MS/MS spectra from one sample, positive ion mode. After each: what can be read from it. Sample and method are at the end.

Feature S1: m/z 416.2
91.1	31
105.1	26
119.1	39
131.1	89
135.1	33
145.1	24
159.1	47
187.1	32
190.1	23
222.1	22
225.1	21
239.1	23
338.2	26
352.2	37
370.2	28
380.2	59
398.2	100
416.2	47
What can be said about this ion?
Ion formula probably C24H34NO5+. (p = 0.80). Elutes at 2.8 min.

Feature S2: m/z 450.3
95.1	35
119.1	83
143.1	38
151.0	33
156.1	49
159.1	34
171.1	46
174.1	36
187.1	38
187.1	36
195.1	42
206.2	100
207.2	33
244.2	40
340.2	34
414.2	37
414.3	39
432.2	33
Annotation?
Ion formula probably C24H36NO7+. This scan alone may not settle the call. (p = 0.76). Elutes at 2.9 min.

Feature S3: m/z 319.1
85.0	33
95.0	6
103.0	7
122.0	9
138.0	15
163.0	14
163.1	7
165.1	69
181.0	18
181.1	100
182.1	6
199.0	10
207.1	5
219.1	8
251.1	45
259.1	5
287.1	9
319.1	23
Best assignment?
Likely Dechlorogriseofulvin, COC1=CC(=O)CC(C)C12Oc1cc(OC)cc(OC)c1C2=O (C17H18O6, [M+H]+). Likely class: Benzofurans. (p = 0.74). Elutes at 3.0 min.
Ranked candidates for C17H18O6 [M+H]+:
- Dechlorogriseofulvin, COC1=CC(=O)CC(C)C12Oc1cc(OC)cc(OC)c1C2=O: 0.74
- COC1=CC(=O)C2(Oc3cc(OC)cc(OC)c3C2=O)C(C)C1: 0.04
- other: 0.22

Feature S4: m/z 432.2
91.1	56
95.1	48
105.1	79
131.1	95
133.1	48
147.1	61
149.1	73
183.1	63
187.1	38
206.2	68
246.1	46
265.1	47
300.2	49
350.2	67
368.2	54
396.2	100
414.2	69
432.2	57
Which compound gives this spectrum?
Ion formula probably C24H34NO6+. (p = 0.54). Elutes at 3.0 min.

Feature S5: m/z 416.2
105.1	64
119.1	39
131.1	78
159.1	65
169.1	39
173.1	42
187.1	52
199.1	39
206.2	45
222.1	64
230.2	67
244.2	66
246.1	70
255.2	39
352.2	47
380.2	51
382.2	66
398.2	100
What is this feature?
Ion formula probably C24H34NO5+. This scan alone may not settle the call. (p = 0.73). Elutes at 3.2 min.

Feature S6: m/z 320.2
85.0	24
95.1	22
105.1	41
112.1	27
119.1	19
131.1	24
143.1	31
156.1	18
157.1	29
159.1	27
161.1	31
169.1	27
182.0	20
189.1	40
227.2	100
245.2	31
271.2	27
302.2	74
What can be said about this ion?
Ion formula probably C19H30NO3+. (p = 0.80). Elutes at 3.3 min.

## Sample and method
Acquired on: Maxis II HD Bruker q-TOF
Sample: run type: standard
Dataset: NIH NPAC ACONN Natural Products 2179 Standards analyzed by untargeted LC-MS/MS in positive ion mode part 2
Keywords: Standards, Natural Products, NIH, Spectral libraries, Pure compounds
